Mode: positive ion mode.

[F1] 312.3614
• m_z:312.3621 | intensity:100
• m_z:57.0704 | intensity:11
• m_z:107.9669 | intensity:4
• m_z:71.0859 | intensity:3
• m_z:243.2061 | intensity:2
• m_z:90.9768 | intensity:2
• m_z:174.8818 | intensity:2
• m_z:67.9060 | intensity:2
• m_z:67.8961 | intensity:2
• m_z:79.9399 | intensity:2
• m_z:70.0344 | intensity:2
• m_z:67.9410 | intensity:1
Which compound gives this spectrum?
Fragments with one fitting formula: 71.0859 C5H11+, 57.0704 C4H9+. No formula scored well. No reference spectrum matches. Observed at 16.7 min.

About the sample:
Mass spectrometer: Q-Exactive plus
Sample metadata: run type: standard; material: NIH standard mixture; method: MS1 resolution 17K, TOP4; dose: concentration level 1
Study: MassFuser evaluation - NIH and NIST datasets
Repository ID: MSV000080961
